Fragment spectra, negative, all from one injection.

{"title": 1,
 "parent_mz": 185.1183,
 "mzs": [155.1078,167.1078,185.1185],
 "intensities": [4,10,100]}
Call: Ion C10H17O3-, likely [M-H]- of C10H18O3; structure open.
Assigned peaks: m/z 155.1078 C9H15O2- loss of CH2O | m/z 167.1078 C10H15O2- loss of H2O | m/z 185.1185 C10H17O3- (precursor)

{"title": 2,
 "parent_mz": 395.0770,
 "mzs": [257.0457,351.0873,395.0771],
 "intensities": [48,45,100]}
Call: Ion C21H15O8-, likely [M-H]- of C21H16O8; structure open. A better scan would help confirm this.
Candidates for C21H16O8 [M-H]-, with the chance of each: CC1=CC(=O)C2(O)C(=O)C3=C(O)C(=O)C4=C(Oc5c(O)cc(C)cc5O4)C3(C)C12, p=0.09 | CC1=CC(=O)C2(O)C(=O)C3=C(O)C(=O)C4=C(Oc5cc(C)cc(O)c5O4)C3(C)C12, p=0.06 | something else, p=0.85
Assigned peaks: m/z 257.0457 C14H9O5- | m/z 351.0873 C20H15O6- loss of CO2 | m/z 395.0771 C21H15O8- (precursor)

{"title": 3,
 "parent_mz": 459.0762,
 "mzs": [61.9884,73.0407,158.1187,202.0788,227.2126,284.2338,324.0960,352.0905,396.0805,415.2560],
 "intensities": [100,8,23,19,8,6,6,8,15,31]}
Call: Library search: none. Formula: undetermined. Low-mass fragments fit 158.1187 C8H16NO2-, 73.0407 C2H5N2O-.

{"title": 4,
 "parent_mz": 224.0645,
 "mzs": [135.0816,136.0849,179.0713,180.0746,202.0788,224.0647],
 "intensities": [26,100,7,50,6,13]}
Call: Composition C11H11O5-; not identified further. The selected precursor is its M+1 isotope peak.

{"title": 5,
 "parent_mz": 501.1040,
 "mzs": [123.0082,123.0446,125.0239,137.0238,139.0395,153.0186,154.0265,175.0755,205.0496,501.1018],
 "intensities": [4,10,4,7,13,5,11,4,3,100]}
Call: Ion C24H21O12-, likely [M-H]- of C24H22O12; structure open.
Assigned peaks: m/z 123.0446 C7H7O2- | m/z 125.0239 C6H5O3- | m/z 137.0238 C7H5O3- | m/z 139.0395 C7H7O3- | m/z 153.0186 C7H5O4- | m/z 154.0265 C7H6O4-• | m/z 175.0755 C11H11O2- | m/z 501.1018 C24H21O12- (precursor)

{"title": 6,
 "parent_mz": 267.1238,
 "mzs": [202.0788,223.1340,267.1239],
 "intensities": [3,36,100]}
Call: Ion C14H19O5-, likely [M-H]- of C14H20O5; structure open.
Assigned peaks: m/z 223.1340 C13H19O3- loss of CO2 | m/z 267.1239 C14H19O5- (precursor)

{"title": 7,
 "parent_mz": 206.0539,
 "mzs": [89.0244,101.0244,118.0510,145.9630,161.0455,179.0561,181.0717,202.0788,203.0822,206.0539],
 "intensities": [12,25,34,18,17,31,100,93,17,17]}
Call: Composition C11H9O4-; not identified further. The selected precursor is its M+1 isotope peak.

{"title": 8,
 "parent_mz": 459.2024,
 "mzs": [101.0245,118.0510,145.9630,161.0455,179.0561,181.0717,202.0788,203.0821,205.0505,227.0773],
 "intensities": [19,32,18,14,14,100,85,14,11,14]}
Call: Ion formula probably C25H31O8-.
Assigned peaks: m/z 101.0245 C4H5O3- | m/z 161.0455 C6H9O5- | m/z 179.0561 C6H11O6- | m/z 181.0717 C6H13O6- | m/z 205.0505 C11H9O4- | m/z 227.0773 C7H15O8-

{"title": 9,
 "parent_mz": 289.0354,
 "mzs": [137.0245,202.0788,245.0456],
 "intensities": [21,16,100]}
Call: Ion C14H9O7-, likely [M-H]- of C14H10O7; structure open.
Candidates for C14H10O7 [M-H]-, with the chance of each: Citromycetin, Cc1cc(=O)c2c(o1)-c1c(cc(O)c(O)c1C(=O)O)OC2, p=0.19 | something else, p=0.81
Assigned peaks: m/z 137.0245 C7H5O3- | m/z 245.0456 C13H9O5- loss of CO2

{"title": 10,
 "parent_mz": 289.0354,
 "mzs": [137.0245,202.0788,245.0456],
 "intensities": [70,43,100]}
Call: Ion C14H9O7-, likely [M-H]- of C14H10O7; structure open.
Candidates for C14H10O7 [M-H]-, with the chance of each: Citromycetin, Cc1cc(=O)c2c(o1)-c1c(cc(O)c(O)c1C(=O)O)OC2, p=0.19 | something else, p=0.81
Assigned peaks: m/z 137.0245 C7H5O3- | m/z 245.0456 C13H9O5- loss of CO2

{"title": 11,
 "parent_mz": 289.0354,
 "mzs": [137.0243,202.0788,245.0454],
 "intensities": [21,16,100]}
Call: Ion C14H9O7-, likely [M-H]- of C14H10O7; structure open.
Candidates for C14H10O7 [M-H]-, with the chance of each: Citromycetin, Cc1cc(=O)c2c(o1)-c1c(cc(O)c(O)c1C(=O)O)OC2, p=0.19 | something else, p=0.81
Assigned peaks: m/z 137.0243 C7H5O3- | m/z 245.0454 C13H9O5- loss of CO2

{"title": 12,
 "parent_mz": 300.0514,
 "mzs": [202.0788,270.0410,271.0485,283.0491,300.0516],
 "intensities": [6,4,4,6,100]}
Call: Ion C15H10NO6-, likely [M-H]- of C15H11NO6; structure open.
Candidates for C15H11NO6 [M-H]-, with the chance of each: 2-(3,4-dihydroxyphenyl)-3,6,7-trihydroxy-1H-quinolin-4-one, O=c1c(O)c(-c2ccc(O)c(O)c2)[nH]c2cc(O)c(O)cc12, p=0.14 | 2-(3,4-dihydroxyphenyl)-3,5,7-trihydroxy-1H-quinolin-4-one, O=c1c(O)c(-c2ccc(O)c(O)c2)[nH]c2cc(O)cc(O)c12, p=0.06 | 3,7-dihydroxy-2-(3,4,5-trihydroxyphenyl)-1H-quinolin-4-one, O=c1c(O)c(-c2cc(O)c(O)c(O)c2)[nH]c2cc(O)ccc12, p=0.03 | something else, p=0.77
Assigned peaks: m/z 270.0410 C14H8NO5- loss of CH2O | m/z 271.0485 C14H9NO5-• | m/z 283.0491 C15H9NO5-• | m/z 300.0516 C15H10NO6- (precursor)

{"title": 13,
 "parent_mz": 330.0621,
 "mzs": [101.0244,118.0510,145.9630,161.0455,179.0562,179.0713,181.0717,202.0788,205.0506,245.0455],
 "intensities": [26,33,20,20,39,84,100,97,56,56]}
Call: Composition C16H12NO7-; not identified further. A better scan would help confirm this.

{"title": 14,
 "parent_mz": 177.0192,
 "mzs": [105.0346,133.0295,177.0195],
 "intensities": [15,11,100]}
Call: Ion C9H5O4-, likely [M-H]- of C9H6O4; structure open.
Candidates for C9H6O4 [M-H]-, with the chance of each: 4-hydroxy-6-methyl-2-benzofuran-1,3-dione, Cc1cc(O)c2c(c1)C(=O)OC2=O, p=0.07 | 4-hydroxy-7-methyl-2-benzofuran-1,3-dione, Cc1ccc(O)c2c1C(=O)OC2=O, p=0.05 | something else, p=0.88
Assigned peaks: m/z 105.0346 C7H5O- loss of C2O3 | m/z 133.0295 C8H5O2- loss of CO2 | m/z 177.0195 C9H5O4- (precursor)

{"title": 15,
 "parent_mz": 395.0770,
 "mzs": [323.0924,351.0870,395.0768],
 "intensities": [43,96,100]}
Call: Ion C21H15O8-, likely [M-H]- of C21H16O8; structure open.
Assigned peaks: m/z 323.0924 C19H15O5- loss of C2O3 | m/z 351.0870 C20H15O6- loss of CO2 | m/z 395.0768 C21H15O8- (precursor)

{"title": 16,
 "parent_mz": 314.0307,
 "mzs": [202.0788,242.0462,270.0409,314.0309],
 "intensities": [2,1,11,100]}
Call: Ion formula probably C15H8NO7-.
Assigned peaks: m/z 242.0462 C13H8NO4- loss of C2O3 | m/z 270.0409 C14H8NO5- loss of CO2 | m/z 314.0309 C15H8NO7- (precursor)

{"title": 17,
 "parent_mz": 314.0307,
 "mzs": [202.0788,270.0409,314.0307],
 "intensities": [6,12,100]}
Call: Ion formula probably C15H8NO7-.
Assigned peaks: m/z 270.0409 C14H8NO5- loss of CO2 | m/z 314.0307 C15H8NO7- (precursor)

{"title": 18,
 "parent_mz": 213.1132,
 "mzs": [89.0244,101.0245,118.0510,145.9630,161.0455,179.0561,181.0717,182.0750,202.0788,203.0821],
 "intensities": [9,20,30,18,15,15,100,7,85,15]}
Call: Ion formula probably C11H17O4-. This ion alone may not settle the call. Some main peaks are unassigned, so the spectrum may be mixed.

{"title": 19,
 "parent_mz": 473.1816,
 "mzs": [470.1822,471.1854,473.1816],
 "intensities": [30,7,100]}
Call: Composition C25H29O9-; not identified further. This ion alone may not settle the call.

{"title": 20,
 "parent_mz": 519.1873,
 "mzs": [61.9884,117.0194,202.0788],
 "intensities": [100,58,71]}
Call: Composition C26H31O11-; not identified further. A better scan would help confirm this.
Assigned peaks: m/z 117.0194 C4H5O4-

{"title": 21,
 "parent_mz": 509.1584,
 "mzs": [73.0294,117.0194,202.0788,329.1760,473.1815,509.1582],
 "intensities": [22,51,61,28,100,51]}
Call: Ion formula probably C25H30ClO9-.
Assigned peaks: m/z 73.0294 C3H5O2- | m/z 117.0194 C4H5O4- | m/z 329.1760 C20H25O4- | m/z 473.1815 C25H29O9- loss of HCl | m/z 509.1582 C25H30ClO9- (precursor)

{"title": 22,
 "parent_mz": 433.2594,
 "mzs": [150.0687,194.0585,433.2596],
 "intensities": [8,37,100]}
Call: Ion formula probably C25H37O6-. Likely class: Prenol lipids.
Assigned peaks: m/z 150.0687 C9H10O2-• | m/z 194.0585 C10H10O4-• | m/z 433.2596 C25H37O6- (precursor)

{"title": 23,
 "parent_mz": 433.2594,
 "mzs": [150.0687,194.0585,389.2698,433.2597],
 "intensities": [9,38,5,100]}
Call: Ion formula probably C25H37O6-. Likely class: Prenol lipids.
Assigned peaks: m/z 150.0687 C9H10O2-• | m/z 194.0585 C10H10O4-• | m/z 389.2698 C24H37O4- loss of CO2 | m/z 433.2597 C25H37O6- (precursor)

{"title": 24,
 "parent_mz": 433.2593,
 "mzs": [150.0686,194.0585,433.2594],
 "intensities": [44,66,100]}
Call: Ion formula probably C25H37O6-.
Assigned peaks: m/z 150.0686 C9H10O2-• | m/z 194.0585 C10H10O4-• | m/z 433.2594 C25H37O6- (precursor)

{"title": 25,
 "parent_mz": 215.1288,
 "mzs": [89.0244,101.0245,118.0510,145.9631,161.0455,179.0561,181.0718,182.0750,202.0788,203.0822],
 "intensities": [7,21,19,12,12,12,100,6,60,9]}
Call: Ion formula probably C11H19O4-. Some main peaks are unassigned, so the spectrum may be mixed.

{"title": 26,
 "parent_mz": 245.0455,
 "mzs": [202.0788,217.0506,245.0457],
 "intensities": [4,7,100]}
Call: Ion C13H9O5-, likely [M-H]- of C13H10O5; structure open.
Candidates for C13H10O5 [M-H]-, with the chance of each: 7-acetyl-4,8-dihydroxy-6-methylnaphthalene-1,2-dione, CC(=O)c1c(C)cc2c(c1O)C(=O)C(=O)C=C2O, p=0.12 | Citromycin, Cc1cc(=O)c2c(o1)-c1cc(O)c(O)cc1OC2, p=0.04 | something else, p=0.84
Assigned peaks: m/z 217.0506 C12H9O4- loss of CO | m/z 245.0457 C13H9O5- (precursor)

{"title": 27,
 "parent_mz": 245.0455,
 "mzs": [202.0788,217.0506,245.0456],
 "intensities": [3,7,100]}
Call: Ion C13H9O5-, likely [M-H]- of C13H10O5; structure open.
Candidates for C13H10O5 [M-H]-, with the chance of each: 7-acetyl-4,8-dihydroxy-6-methylnaphthalene-1,2-dione, CC(=O)c1c(C)cc2c(c1O)C(=O)C(=O)C=C2O, p=0.12 | Citromycin, Cc1cc(=O)c2c(o1)-c1cc(O)c(O)cc1OC2, p=0.04 | something else, p=0.84
Assigned peaks: m/z 217.0506 C12H9O4- loss of CO | m/z 245.0456 C13H9O5- (precursor)

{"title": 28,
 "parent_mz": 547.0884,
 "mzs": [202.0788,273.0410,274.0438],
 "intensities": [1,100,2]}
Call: Composition C28H19O12-; not identified further.
Assigned peaks: m/z 273.0410 C14H9O6-

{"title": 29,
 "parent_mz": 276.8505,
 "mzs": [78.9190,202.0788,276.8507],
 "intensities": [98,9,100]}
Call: Ion C7H3Br2O2-, likely [M-H]- of C7H4Br2O2; structure open.
Candidates for C7H4Br2O2 [M-H]-, with the chance of each: 3,5-dibromo-4-hydroxybenzaldehyde, O=Cc1cc(Br)c(O)c(Br)c1, p=0.30 | 3,5-dibromosalicylaldehyde, O=Cc1cc(Br)cc(Br)c1O, p=0.08 | 2,3-dibromo-5-hydroxybenzaldehyde, O=Cc1cc(O)cc(Br)c1Br, p=0.06 | 2,4-dibromo-5-hydroxybenzaldehyde, O=Cc1cc(O)c(Br)cc1Br, p=0.05 | 3,7-dibromo-2-hydroxycyclohepta-2,4,6-trien-1-one, O=c1c(Br)cccc(Br)c1O, p=0.03 | something else, p=0.48
Assigned peaks: m/z 78.9190 Br- | m/z 276.8507 C7H3Br2O2- (precursor)

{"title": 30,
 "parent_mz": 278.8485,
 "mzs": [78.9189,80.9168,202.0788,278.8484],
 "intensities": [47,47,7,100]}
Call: Reads as inorganic or metal-containing ion.

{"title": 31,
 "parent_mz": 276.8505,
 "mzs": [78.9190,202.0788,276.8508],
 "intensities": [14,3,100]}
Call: Ion C7H3Br2O2-, likely [M-H]- of C7H4Br2O2; structure open.
Candidates for C7H4Br2O2 [M-H]-, with the chance of each: 3,5-dibromo-4-hydroxybenzaldehyde, O=Cc1cc(Br)c(O)c(Br)c1, p=0.30 | 3,5-dibromosalicylaldehyde, O=Cc1cc(Br)cc(Br)c1O, p=0.08 | 2,3-dibromo-5-hydroxybenzaldehyde, O=Cc1cc(O)cc(Br)c1Br, p=0.06 | 2,4-dibromo-5-hydroxybenzaldehyde, O=Cc1cc(O)c(Br)cc1Br, p=0.05 | 3,7-dibromo-2-hydroxycyclohepta-2,4,6-trien-1-one, O=c1c(Br)cccc(Br)c1O, p=0.03 | something else, p=0.48
Assigned peaks: m/z 78.9190 Br- | m/z 276.8508 C7H3Br2O2- (precursor)

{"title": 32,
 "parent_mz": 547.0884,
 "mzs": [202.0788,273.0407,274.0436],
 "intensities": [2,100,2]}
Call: Composition C28H19O12-; not identified further.
Assigned peaks: m/z 273.0407 C14H9O6-

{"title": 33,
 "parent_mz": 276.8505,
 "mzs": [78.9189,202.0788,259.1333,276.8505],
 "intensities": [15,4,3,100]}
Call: Ion C7H3Br2O2-, likely [M-H]- of C7H4Br2O2; structure open.
Assigned peaks: m/z 78.9189 Br- | m/z 276.8505 C7H3Br2O2- (precursor)

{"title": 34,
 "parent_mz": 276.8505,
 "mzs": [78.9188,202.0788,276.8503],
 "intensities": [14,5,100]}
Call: Ion C7H3Br2O2-, likely [M-H]- of C7H4Br2O2; structure open.
Candidates for C7H4Br2O2 [M-H]-, with the chance of each: 3,5-dibromo-4-hydroxybenzaldehyde, O=Cc1cc(Br)c(O)c(Br)c1, p=0.30 | 3,5-dibromosalicylaldehyde, O=Cc1cc(Br)cc(Br)c1O, p=0.08 | 2,3-dibromo-5-hydroxybenzaldehyde, O=Cc1cc(O)cc(Br)c1Br, p=0.06 | 2,4-dibromo-5-hydroxybenzaldehyde, O=Cc1cc(O)c(Br)cc1Br, p=0.05 | 3,7-dibromo-2-hydroxycyclohepta-2,4,6-trien-1-one, O=c1c(Br)cccc(Br)c1O, p=0.03 | something else, p=0.48
Assigned peaks: m/z 78.9188 Br- | m/z 276.8503 C7H3Br2O2- (precursor)
